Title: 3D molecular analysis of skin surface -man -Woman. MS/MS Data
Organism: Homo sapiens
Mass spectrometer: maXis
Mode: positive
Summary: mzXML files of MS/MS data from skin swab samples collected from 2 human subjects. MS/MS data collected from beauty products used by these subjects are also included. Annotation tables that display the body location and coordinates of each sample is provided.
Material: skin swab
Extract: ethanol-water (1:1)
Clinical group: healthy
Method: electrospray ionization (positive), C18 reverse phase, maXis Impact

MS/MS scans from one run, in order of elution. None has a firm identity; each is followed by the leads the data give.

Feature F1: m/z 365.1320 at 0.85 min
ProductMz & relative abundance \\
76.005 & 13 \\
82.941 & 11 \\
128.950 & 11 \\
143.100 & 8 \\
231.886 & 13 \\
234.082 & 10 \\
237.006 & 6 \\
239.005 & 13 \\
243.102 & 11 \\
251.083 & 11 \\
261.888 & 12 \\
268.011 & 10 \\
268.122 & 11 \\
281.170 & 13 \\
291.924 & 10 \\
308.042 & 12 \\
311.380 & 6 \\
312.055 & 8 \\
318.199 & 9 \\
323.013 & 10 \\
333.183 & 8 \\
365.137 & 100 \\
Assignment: Ion formula C20H22NaO5+; adduct and structure open. Another ion of the same compound would help confirm this.

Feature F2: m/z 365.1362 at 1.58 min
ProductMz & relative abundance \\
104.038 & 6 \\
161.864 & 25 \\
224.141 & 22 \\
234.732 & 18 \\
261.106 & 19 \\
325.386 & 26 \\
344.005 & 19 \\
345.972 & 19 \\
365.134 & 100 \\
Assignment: Tentative composition C20H22NaO5+. Another ion of the same compound would help confirm this.

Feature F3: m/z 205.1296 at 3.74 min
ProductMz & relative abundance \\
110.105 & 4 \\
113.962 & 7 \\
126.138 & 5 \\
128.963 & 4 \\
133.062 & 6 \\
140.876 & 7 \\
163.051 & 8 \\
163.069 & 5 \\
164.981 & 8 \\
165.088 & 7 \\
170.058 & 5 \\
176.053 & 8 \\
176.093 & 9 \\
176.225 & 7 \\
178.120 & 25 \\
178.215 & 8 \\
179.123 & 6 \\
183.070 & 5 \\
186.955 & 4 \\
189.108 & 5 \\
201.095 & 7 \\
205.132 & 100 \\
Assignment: Tentative composition C10H18N2NaO+. Another ion of the same compound would help confirm this.

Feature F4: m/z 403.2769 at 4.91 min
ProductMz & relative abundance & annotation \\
89.873 & 12 &  \\
113.023 & 9 & C5H5O3+ \\
129.025 & 10 &  \\
132.063 & 10 &  \\
199.102 & 10 &  \\
201.072 & 12 &  \\
225.954 & 12 &  \\
226.216 & 100 & C14H28NO+ \\
227.219 & 25 &  \\
253.039 & 10 &  \\
265.911 & 11 &  \\
270.243 & 77 & C16H32NO2+ \\
271.245 & 16 &  \\
273.089 & 11 &  \\
273.988 & 10 &  \\
284.221 & 12 & C16H30NO3+ \\
320.080 & 11 &  \\
329.158 & 11 &  \\
357.112 & 10 &  \\
385.223 & 13 &  \\
387.204 & 10 &  \\
403.274 & 45 &  \\
Assignment: Tentative composition C20H39N2O6+.
Structure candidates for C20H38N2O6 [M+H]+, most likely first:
38% CCCCCCCCCCCC(=O)NCCN(CCOCC(=O)O)CC(=O)O
5% CCCCCCCCCCCC(=O)N(CCO)CCN(CC(=O)O)CC(=O)O
57% none of these

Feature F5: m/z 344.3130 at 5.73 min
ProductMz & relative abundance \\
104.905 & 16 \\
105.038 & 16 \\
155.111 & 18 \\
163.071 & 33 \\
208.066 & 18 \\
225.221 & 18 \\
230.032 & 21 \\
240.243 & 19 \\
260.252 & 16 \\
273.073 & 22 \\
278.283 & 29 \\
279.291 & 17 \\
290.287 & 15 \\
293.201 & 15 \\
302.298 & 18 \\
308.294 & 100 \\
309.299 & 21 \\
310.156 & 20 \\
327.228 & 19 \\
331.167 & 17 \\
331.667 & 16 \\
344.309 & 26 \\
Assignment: Tentative composition C20H42NO3+. Some main peaks are unassigned, so the spectrum may be mixed.

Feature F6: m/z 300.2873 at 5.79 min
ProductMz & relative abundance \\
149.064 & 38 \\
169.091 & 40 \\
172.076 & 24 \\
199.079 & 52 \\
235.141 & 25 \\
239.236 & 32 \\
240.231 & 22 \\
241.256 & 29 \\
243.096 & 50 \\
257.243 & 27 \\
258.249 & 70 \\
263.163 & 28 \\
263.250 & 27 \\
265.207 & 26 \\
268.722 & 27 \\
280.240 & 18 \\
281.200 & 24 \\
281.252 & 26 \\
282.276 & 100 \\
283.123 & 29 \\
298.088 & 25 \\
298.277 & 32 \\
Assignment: Tentative composition C18H38NO2+. A better scan would help confirm this. Some main peaks are unassigned, so the spectrum may be mixed.

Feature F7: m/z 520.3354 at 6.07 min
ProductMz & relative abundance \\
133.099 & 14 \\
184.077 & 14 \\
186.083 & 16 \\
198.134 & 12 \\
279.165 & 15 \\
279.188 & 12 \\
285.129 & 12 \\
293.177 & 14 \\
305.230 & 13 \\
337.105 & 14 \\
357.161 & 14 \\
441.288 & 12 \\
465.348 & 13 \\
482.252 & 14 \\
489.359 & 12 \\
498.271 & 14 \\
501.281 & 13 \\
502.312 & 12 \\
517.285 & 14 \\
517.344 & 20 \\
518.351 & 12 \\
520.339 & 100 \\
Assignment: Tentative composition C26H51NO7P+. A better scan would help confirm this.

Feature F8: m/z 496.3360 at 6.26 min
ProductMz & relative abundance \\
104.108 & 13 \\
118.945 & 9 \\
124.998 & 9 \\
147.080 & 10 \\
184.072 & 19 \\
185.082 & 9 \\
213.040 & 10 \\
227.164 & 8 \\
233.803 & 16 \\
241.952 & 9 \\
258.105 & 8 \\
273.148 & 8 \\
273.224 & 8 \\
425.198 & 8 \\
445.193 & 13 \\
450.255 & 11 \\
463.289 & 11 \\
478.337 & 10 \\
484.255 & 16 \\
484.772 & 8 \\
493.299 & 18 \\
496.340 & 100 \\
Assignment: Tentative composition C24H51NO7P+.
